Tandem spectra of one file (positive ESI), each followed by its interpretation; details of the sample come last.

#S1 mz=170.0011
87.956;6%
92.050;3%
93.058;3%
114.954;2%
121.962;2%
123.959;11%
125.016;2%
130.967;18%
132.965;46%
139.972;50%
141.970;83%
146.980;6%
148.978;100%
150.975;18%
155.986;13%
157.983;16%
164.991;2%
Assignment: Reads as inorganic or metal-containing ion. Eluted at 109 s.

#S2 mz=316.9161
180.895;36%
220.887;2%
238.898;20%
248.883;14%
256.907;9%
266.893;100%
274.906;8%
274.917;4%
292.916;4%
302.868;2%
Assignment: Reads as inorganic or metal-containing ion. Eluted at 110 s.

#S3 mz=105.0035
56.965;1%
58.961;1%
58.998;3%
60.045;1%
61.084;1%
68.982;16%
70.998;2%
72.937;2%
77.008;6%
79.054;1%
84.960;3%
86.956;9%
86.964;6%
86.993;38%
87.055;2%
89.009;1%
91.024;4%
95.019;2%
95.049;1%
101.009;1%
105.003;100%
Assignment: Likely magnesium adduct ion: MgCH5O4+. Eluted at 110 s.

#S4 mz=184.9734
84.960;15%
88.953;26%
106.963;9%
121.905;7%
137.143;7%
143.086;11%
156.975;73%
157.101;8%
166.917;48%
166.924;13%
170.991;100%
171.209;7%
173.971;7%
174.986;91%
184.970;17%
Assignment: Reads as inorganic or metal-containing ion. Eluted at 110 s.

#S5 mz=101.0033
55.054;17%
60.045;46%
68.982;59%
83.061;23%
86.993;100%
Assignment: Ion formula C2H6NaOS+; adduct and structure open. Another ion of the same compound would help confirm this. Eluted at 111 s.

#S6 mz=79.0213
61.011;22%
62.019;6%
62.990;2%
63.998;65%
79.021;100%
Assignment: Dimethyl sulfoxide, C[S+](C)[O-]; C2H6OS, [M+H]+. No standard was run. Eluted at 111 s.
Assigned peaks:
m/z 61.011 C2H5S+ (loss of H2O)
m/z 79.021 C2H7OS+ precursor
Candidates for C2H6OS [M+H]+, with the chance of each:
Dimethyl sulfoxide, C[S+](C)[O-] 90%
something else 10%

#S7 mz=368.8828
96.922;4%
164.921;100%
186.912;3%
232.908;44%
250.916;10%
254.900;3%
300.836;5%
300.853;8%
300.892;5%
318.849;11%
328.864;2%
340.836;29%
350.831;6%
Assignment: Reads as inorganic or metal-containing ion. This scan alone may not settle the call. Eluted at 111 s.

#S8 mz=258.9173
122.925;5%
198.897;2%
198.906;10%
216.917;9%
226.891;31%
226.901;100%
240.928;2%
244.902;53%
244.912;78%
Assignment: Reads as inorganic or metal-containing ion. Eluted at 111 s.

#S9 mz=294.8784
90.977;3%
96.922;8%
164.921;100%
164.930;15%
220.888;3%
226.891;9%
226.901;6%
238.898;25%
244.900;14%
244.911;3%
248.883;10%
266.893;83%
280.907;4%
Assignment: Reads as inorganic or metal-containing ion. This scan alone may not settle the call. Eluted at 112 s.

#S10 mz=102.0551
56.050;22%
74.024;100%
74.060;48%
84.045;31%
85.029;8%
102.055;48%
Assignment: [M+H]+ of C4H7NO2, probably Homoserine lactone, NC1CCOC1=O. Class: Carboxylic acids and derivatives. Eluted at 112 s.
Assigned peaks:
m/z 56.050 C3H6N+ (loss of CH2O2)
m/z 74.024 C2H4NO2+ (loss of C2H4)
m/z 74.060 C3H8NO+ (loss of CO)
m/z 84.045 C4H6NO+ (loss of H2O)
m/z 85.029 C4H5O2+ (loss of NH3)
m/z 102.055 C4H8NO2+ precursor
Candidates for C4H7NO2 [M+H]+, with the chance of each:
Homoserine lactone, NC1CCOC1=O 76%
something else 24%

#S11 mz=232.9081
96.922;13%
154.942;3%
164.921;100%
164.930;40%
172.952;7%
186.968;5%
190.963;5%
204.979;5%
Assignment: Reads as inorganic or metal-containing ion. Eluted at 113 s.

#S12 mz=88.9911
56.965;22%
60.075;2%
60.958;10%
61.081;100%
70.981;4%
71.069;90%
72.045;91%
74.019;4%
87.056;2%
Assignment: Reads as inorganic or metal-containing ion. This scan alone may not settle the call. Eluted at 113 s.

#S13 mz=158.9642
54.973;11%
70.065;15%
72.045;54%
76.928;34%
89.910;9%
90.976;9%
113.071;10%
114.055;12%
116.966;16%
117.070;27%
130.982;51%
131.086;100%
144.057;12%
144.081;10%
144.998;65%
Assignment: Reads as inorganic or metal-containing ion. This scan alone may not settle the call. Eluted at 113 s.

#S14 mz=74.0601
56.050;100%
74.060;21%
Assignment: Ion formula C3H8NO+; adduct and structure open. Possibly formed in the source. Eluted at 114 s.
Assigned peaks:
m/z 56.050 C3H6N+ (loss of H2O)
m/z 74.060 C3H8NO+ precursor

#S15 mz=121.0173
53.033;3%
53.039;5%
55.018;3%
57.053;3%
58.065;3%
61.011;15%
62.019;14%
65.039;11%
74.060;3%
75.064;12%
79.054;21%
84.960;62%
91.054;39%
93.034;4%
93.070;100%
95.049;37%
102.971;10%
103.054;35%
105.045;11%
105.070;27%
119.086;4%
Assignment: Likely calcium adduct ion: CaC3H8NNa+. This scan alone may not settle the call. Eluted at 114 s.

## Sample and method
Mass spectrometer: Q Exactive HF
Study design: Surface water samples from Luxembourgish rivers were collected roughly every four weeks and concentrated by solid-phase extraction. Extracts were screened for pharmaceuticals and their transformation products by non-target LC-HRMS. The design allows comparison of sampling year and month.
Sample metadata: extract: solid-phase extraction (HLB disk), acetonitrile/water 10:90; material: river surface water; method: LC-HRMS Q Exactive HF, positive mode; setting: river, Luxembourg monitoring
Project: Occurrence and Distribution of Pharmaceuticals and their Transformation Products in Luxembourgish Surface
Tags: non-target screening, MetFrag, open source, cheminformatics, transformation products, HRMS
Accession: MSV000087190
